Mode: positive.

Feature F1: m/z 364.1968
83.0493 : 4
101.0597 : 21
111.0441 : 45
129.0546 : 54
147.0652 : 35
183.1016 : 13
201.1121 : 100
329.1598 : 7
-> [M+NH4]+ of C16H26O8; a weak lead is 6-[4-(5-carboxypentanoyloxy)butoxy]-6-oxohexanoic acid, O=C(O)CCCCC(=O)OCCCCOC(=O)CCCCC(=O)O or something close to it. Class: Carboxylic acids and derivatives. (p = 0.51). Elutes at 6.7 min.
Peaks: 83.0493 = C5H7O+; 101.0597 = C5H9O2+; 111.0441 = C6H7O2+; 129.0546 = C6H9O3+; 147.0652 = C6H11O4+; 183.1016 = C10H15O3+; 201.1121 = C10H17O4+; 329.1598 = C16H25O7+ (H2O + NH3 lost)
Structure candidates for C16H26O8 [M+NH4]+, most likely first: 6-[4-(5-carboxypentanoyloxy)butoxy]-6-oxohexanoic acid, O=C(O)CCCCC(=O)OCCCCOC(=O)CCCCC(=O)O (41%); 6-[3-(5-carboxypentanoyloxy)butoxy]-6-oxohexanoic acid, CC(CCOC(=O)CCCCC(=O)O)OC(=O)CCCCC(=O)O (15%); not listed (44%)

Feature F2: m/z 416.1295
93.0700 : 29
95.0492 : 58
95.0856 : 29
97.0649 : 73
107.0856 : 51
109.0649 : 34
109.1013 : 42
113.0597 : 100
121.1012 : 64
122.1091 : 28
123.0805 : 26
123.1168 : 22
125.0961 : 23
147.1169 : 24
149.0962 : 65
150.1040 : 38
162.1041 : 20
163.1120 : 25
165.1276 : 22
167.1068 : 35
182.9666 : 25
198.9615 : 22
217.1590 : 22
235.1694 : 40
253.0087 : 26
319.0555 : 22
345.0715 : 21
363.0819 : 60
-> Small ions: 167.1068 C10H15O2+, 165.1276 C11H17O+, 163.1120 C11H15O+, 149.0962 C10H13O+, 147.1169 C11H15+, 125.0961 C8H13O+, 123.1168 C9H15+, 123.0805 C8H11O+, 121.1012 C9H13+, 113.0597 C6H9O2+, 109.1013 C8H13+, 109.0649 C7H9O+, 107.0856 C8H11+, 97.0649 C6H9O+, 95.0856 C7H11+, 95.0492 C6H7O+, 93.0700 C7H9+. Tentative formulas, best first: C16H22N3O10+ 0.19; C12H28NNaO11P+ 0.09. Elutes at 6.7 min.

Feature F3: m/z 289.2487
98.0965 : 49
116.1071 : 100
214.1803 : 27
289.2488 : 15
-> Likely formula C15H32N2O3 ([M+H]+, ion C15H33N2O3+). (p = 0.87). Elutes at 6.7 min.
Peaks: 98.0965 = C6H12N+; 116.1071 = C6H14NO+; 214.1803 = C12H24NO2+ (C3H9NO lost); 289.2488 = C15H33N2O3+ (precursor)

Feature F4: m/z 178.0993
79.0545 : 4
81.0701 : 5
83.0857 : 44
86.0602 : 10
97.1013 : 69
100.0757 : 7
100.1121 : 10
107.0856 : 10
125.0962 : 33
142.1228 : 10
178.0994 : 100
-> Tentatively 8-chlorooctanamide, NC(=O)CCCCCCCCl (C8H16ClNO, [M+H]+). Class: Fatty Acyls. (p = 0.64). Elutes at 6.7 min.
Peaks: 79.0545 = C6H7+ (C2H10ClNO lost); 81.0701 = C6H9+ (C2H8ClNO lost); 83.0857 = C6H11+ (C2H6ClNO lost); 86.0602 = C4H8NO+ (C4H9Cl lost); 97.1013 = C7H13+ (CH4ClNO lost); 100.0757 = C5H10NO+ (C3H7Cl lost); 100.1121 = C6H14N+ (C2H3ClO lost); 142.1228 = C8H16NO+ (HCl lost); 178.0994 = C8H17ClNO+ (precursor)
Structure candidates for C8H16ClNO [M+H]+, most likely first: 8-chlorooctanamide, NC(=O)CCCCCCCCl (64%); not listed (36%)

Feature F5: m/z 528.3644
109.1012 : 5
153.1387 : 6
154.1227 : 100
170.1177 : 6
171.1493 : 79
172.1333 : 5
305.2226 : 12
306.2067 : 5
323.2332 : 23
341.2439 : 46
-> Likely formula C27H49N3O7 ([M+H]+, ion C27H50N3O7+). This scan alone may not settle the call. (p = 0.79). Elutes at 6.8 min.
Peaks: 109.1012 = C8H13+; 153.1387 = C9H17N2+; 154.1227 = C9H16NO+; 170.1177 = C9H16NO2+; 171.1493 = C9H19N2O+; 172.1333 = C9H18NO2+; 305.2226 = C18H29N2O2+; 306.2067 = C18H28NO3+; 323.2332 = C18H31N2O3+; 341.2439 = C18H33N2O4+

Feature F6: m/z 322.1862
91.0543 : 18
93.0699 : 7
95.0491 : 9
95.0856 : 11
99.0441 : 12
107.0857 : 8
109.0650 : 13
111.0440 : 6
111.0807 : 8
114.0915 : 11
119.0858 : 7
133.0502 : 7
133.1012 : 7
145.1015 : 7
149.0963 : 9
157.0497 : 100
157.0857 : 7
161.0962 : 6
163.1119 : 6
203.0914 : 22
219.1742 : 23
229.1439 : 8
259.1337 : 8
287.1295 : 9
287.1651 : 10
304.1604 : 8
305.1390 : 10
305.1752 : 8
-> Likely formula C14H24O7 ([M+NH4]+, ion C14H28NO7+). This scan alone may not settle the call. (p = 0.88). Elutes at 6.9 min.
Peaks: 91.0543 = C7H7+; 93.0699 = C7H9+; 95.0491 = C6H7O+; 95.0856 = C7H11+; 99.0441 = C5H7O2+; 107.0857 = C8H11+; 109.0650 = C7H9O+; 111.0440 = C6H7O2+; 111.0807 = C7H11O+; 119.0858 = C9H11+; 133.0502 = C5H9O4+; 133.1012 = C10H13+; 145.1015 = C11H13+; 149.0963 = C10H13O+; 157.0497 = C7H9O4+; 157.0857 = C8H13O3+; 161.0962 = C11H13O+; 163.1119 = C11H15O+; 203.0914 = C9H15O5+; 229.1439 = C12H21O4+ (C2H7NO3 lost)

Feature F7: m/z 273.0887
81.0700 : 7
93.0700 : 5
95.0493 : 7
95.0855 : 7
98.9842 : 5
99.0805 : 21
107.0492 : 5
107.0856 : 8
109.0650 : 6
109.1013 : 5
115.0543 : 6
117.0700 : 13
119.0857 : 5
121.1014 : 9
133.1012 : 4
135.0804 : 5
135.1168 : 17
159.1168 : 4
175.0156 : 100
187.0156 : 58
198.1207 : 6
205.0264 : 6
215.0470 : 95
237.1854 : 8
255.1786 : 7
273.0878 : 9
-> Best ion formula, uncertain: C14H18KO3+. Another ion of the same compound would help confirm this. (p = 0.52). Elutes at 6.9 min.
Peaks: 81.0700 = C6H9+; 93.0700 = C7H9+; 95.0493 = C6H7O+; 95.0855 = C7H11+; 98.9842 = C2H4KO2+; 99.0805 = C6H11O+; 107.0492 = C7H7O+; 107.0856 = C8H11+; 109.0650 = C7H9O+; 109.1013 = C8H13+; 115.0543 = C9H7+; 117.0700 = C9H9+; 119.0857 = C9H11+; 121.1014 = C9H13+; 133.1012 = C10H13+; 135.0804 = C9H11O+; 135.1168 = C10H15+; 159.1168 = C12H15+; 175.0156 = C8H8KO2+ (C6H10O lost); 187.0156 = C9H8KO2+ (C5H10O lost); 205.0264 = C9H10KO3+ (C5H8 lost); 215.0470 = C11H12KO2+ (C3H6O lost); 273.0878 = C14H18KO3+ (precursor)

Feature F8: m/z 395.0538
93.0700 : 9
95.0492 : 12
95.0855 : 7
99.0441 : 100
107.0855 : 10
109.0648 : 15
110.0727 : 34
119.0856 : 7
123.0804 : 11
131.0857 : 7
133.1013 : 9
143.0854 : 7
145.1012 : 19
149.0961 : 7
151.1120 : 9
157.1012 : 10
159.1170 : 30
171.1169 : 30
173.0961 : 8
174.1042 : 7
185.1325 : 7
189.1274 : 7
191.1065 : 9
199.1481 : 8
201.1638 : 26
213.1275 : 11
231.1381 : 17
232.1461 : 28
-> Small ions: 171.1169 C13H15+, 159.1170 C12H15+, 157.1012 C12H13+, 151.1120 C10H15O+, 149.0961 C10H13O+, 145.1012 C11H13+, 143.0854 C11H11+, 133.1013 C10H13+, 131.0857 C10H11+, 123.0804 C8H11O+, 119.0856 C9H11+, 109.0648 C7H9O+, 107.0855 C8H11+, 99.0441 C5H7O2+, 95.0855 C7H11+, 95.0492 C6H7O+, 93.0700 C7H9+. Elutes at 7.0 min.

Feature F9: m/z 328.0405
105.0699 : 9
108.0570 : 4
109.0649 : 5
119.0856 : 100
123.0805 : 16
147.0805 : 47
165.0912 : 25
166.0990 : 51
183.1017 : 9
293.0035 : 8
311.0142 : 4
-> Small ions: 123.0805 C8H11O+, 119.0856 C9H11+, 109.0649 C7H9O+, 105.0699 C8H9+. Tentative formulas, best first: C14H15ClNO4S+ 0.41. Elutes at 7.0 min.

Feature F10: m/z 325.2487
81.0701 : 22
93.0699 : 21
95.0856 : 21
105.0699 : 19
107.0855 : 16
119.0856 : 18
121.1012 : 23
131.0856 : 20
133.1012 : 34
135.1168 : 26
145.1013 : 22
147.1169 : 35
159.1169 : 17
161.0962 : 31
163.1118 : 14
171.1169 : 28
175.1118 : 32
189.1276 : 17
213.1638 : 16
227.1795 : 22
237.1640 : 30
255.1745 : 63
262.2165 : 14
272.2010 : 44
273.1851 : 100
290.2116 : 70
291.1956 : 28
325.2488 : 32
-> Likely formula C18H32N2O3 ([M+H]+, ion C18H33N2O3+). This scan alone may not settle the call. (p = 0.86). Elutes at 7.0 min.
Peaks: 81.0701 = C6H9+; 93.0699 = C7H9+; 95.0856 = C7H11+; 105.0699 = C8H9+; 107.0855 = C8H11+; 119.0856 = C9H11+; 121.1012 = C9H13+; 131.0856 = C10H11+; 133.1012 = C10H13+; 135.1168 = C10H15+; 145.1013 = C11H13+; 147.1169 = C11H15+; 159.1169 = C12H15+; 161.0962 = C11H13O+; 163.1118 = C11H15O+; 171.1169 = C13H15+; 175.1118 = C12H15O+; 213.1638 = C16H21+; 227.1795 = C17H23+ (CH10N2O3 lost); 262.2165 = C17H28NO+ (CH5NO2 lost); 272.2010 = C18H26NO+ (2 H2O + NH3 lost); 290.2116 = C18H28NO2+ (H2O + NH3 lost); 325.2488 = C18H33N2O3+ (precursor)

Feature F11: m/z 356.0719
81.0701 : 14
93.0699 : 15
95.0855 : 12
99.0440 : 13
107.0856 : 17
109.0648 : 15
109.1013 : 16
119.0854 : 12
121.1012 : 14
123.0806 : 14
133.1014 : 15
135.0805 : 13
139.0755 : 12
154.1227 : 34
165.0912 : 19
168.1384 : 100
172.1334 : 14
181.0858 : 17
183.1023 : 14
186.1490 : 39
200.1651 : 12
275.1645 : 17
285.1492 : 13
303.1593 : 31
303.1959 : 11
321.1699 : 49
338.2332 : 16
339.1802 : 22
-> Small ions: 154.1227 C9H16NO+, 139.0755 C8H11O2+, 135.0805 C9H11O+, 133.1014 C10H13+, 123.0806 C8H11O+, 121.1012 C9H13+, 119.0854 C9H11+, 109.1013 C8H13+, 109.0648 C7H9O+, 107.0856 C8H11+, 99.0440 C5H7O2+, 95.0855 C7H11+, 93.0699 C7H9+, 81.0701 C6H9+. Elutes at 7.0 min.

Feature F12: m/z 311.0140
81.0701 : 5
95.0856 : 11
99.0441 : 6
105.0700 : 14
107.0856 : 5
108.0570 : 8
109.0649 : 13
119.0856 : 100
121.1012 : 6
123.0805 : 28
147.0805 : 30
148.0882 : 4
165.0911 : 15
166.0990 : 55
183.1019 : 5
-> Small ions: 109.0649 C7H9O+, 107.0856 C8H11+, 105.0700 C8H9+, 99.0441 C5H7O2+, 95.0856 C7H11+, 81.0701 C6H9+. Elutes at 7.0 min.

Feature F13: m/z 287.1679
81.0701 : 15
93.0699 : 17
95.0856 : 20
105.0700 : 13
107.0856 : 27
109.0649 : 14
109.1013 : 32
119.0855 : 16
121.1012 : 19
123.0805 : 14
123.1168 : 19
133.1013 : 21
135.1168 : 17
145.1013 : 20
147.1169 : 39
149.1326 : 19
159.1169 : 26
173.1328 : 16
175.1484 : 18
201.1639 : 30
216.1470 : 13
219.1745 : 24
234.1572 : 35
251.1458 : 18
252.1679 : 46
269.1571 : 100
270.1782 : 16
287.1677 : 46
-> Precursor loses H2O to 269.1571, 2 H2O to 251.1458. Small ions: 149.1326 C11H17+, 135.1168 C10H15+, 123.1168 C9H15+, 123.0805 C8H11O+, 121.1012 C9H13+, 109.1013 C8H13+, 109.0649 C7H9O+, 107.0856 C8H11+, 95.0856 C7H11+, 93.0699 C7H9+, 81.0701 C6H9+. Elutes at 7.0 min.

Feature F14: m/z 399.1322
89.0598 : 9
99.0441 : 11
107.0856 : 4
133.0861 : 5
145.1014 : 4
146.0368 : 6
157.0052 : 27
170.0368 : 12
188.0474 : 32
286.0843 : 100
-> Small ions: 99.0441 C5H7O2+, 89.0598 C4H9O2+. Elutes at 7.1 min.

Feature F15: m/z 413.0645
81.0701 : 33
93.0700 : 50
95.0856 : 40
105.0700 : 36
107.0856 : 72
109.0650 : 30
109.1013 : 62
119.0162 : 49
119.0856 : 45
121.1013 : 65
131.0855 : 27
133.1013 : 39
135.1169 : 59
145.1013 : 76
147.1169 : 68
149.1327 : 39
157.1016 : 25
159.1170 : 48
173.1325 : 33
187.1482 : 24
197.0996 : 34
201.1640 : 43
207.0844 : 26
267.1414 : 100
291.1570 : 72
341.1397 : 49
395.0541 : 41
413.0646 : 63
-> Precursor loses H2O to 395.0541. Small ions: 173.1325 C13H17+, 159.1170 C12H15+, 157.1016 C12H13+, 149.1327 C11H17+, 147.1169 C11H15+, 145.1013 C11H13+, 135.1169 C10H15+, 133.1013 C10H13+, 131.0855 C10H11+, 121.1013 C9H13+, 119.0856 C9H11+, 109.1013 C8H13+, 109.0650 C7H9O+, 107.0856 C8H11+, 105.0700 C8H9+, 95.0856 C7H11+, 93.0700 C7H9+, 81.0701 C6H9+. Elutes at 7.1 min.

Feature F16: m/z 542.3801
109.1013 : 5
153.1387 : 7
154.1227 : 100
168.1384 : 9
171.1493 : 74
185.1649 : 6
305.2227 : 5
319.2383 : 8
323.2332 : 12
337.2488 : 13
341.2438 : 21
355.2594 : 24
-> Best ion formula, uncertain: C28H52N3O7+. (p = 0.76). Elutes at 7.1 min.
Peaks: 109.1013 = C8H13+; 153.1387 = C9H17N2+; 154.1227 = C9H16NO+; 168.1384 = C10H18NO+; 171.1493 = C9H19N2O+; 185.1649 = C10H21N2O+; 305.2227 = C18H29N2O2+; 319.2383 = C19H31N2O2+; 323.2332 = C18H31N2O3+; 337.2488 = C19H33N2O3+; 341.2438 = C18H33N2O4+; 355.2594 = C19H35N2O4+

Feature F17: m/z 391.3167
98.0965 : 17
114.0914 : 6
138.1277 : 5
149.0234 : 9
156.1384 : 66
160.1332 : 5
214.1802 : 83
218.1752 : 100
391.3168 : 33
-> Best ion formula, uncertain: C20H43N2O5+. Another ion of the same compound would help confirm this. (p = 0.54). Elutes at 7.2 min.
Peaks: 98.0965 = C6H12N+; 114.0914 = C6H12NO+; 138.1277 = C9H16N+; 156.1384 = C9H18NO+; 160.1332 = C8H18NO2+; 214.1802 = C12H24NO2+; 218.1752 = C11H24NO3+; 391.3168 = C20H43N2O5+ (precursor)

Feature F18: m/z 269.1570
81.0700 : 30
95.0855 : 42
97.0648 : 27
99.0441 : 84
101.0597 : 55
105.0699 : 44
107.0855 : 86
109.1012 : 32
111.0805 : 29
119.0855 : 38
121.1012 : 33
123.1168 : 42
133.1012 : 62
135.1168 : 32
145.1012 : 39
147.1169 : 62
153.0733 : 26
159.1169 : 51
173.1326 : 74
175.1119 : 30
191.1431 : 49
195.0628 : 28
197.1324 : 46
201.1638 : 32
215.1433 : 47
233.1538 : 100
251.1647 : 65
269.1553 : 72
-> Tentative formulas, best first: C15H25O2S+ 0.57. Under C15H25O2S+: assigned ions: 233.1538 C15H21O2+, 215.1433 C15H19O+, 201.1638 C15H21+, 197.1324 C15H17+, 191.1431 C13H19O+, 175.1119 C12H15O+, 173.1326 C13H17+, 159.1169 C12H15+, 153.0733 C9H13S+, 147.1169 C11H15+, 145.1012 C11H13+, 135.1168 C10H15+, 133.1012 C10H13+, 123.1168 C9H15+, 121.1012 C9H13+, 119.0855 C9H11+, 111.0805 C7H11O+, 109.1012 C8H13+, 107.0855 C8H11+, 105.0699 C8H9+, 101.0597 C5H9O2+, 99.0441 C5H7O2+, 97.0648 C6H9O+, 95.0855 C7H11+, 81.0700 C6H9+. Elutes at 7.3 min.

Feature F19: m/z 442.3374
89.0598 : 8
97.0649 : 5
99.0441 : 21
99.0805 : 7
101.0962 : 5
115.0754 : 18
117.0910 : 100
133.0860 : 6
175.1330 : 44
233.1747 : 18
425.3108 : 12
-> [M+NH4]+ of C21H44O8, probably PPG (7), CC(O)COC(C)COC(C)COC(C)COC(C)COC(C)COC(C)CO. Class: Organooxygen compounds. (p = 0.72). Elutes at 7.3 min.
Peaks: 89.0598 = C4H9O2+; 97.0649 = C6H9O+; 99.0441 = C5H7O2+; 99.0805 = C6H11O+; 101.0962 = C6H13O+; 115.0754 = C6H11O2+; 117.0910 = C6H13O2+; 133.0860 = C6H13O3+; 175.1330 = C9H19O3+; 233.1747 = C12H25O4+; 425.3108 = C21H45O8+ (NH3 lost)
Structure candidates for C21H44O8 [M+NH4]+, most likely first: PPG (7), CC(O)COC(C)COC(C)COC(C)COC(C)COC(C)COC(C)CO (72%); CC(O)COCC(C)OCC(C)OCC(C)OCC(C)OCC(C)OCC(C)O (4%); not listed (24%)

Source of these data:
Source given for the study: environmental samples
Instrument: Q Exactive
Study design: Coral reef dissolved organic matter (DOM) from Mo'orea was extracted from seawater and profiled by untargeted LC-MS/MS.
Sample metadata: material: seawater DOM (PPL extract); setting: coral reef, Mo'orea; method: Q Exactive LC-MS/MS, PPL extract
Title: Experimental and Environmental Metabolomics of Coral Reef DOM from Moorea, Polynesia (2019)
